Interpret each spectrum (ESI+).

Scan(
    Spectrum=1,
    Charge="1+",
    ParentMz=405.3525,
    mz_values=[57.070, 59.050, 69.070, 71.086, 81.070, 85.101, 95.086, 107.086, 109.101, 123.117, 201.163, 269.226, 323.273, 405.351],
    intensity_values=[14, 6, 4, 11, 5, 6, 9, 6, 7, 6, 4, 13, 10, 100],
    assignment=["C4H9+", "", "C5H9+", "C5H11+", "C6H9+", "C6H13+", "C7H11+", "C8H11+", "C8H13+", "C9H15+", "C15H21+", "C20H29+", "C24H35+", "C30H45+ (precursor)"]
)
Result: Composition C30H45+; not identified further. This scan alone may not settle the call. Eluted at 8.2 min.

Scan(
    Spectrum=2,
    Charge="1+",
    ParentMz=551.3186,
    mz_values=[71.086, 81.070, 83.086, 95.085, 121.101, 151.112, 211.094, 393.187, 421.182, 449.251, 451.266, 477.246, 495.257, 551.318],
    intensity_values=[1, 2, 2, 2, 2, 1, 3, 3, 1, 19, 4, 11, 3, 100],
    assignment=["C5H11+", "C6H9+", "C6H11+", "C7H11+", "", "C10H15O+", "C9H16NaO4+", "C19H30NaO7+", "C20H30NaO8+", "C23H38NaO7+", "C23H40NaO7+", "C24H38NaO8+", "C24H40NaO9+", "C28H48NaO9+ (precursor)"]
)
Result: Tentative composition C28H48NaO9+. Eluted at 8.2 min.

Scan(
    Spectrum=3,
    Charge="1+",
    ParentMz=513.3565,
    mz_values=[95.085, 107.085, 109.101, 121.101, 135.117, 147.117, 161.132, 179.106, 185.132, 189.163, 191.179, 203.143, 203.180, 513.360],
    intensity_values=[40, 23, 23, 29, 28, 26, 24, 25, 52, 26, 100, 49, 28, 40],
    assignment=["C7H11+", "C8H11+", "C8H13+", "", "C10H15+", "C11H15+", "C12H17+", "C11H15O2+", "C14H17+", "C14H21+", "C14H23+", "C14H19O+", "C15H23+", "C30H50NaO5+ (precursor)"]
)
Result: Likely formula C30H50O5 ([M+Na]+, ion C30H50NaO5+). This scan alone may not settle the call. Eluted at 8.3 min.

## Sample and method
Source given for the study: environmental samples
Instrument: Q Exactive
This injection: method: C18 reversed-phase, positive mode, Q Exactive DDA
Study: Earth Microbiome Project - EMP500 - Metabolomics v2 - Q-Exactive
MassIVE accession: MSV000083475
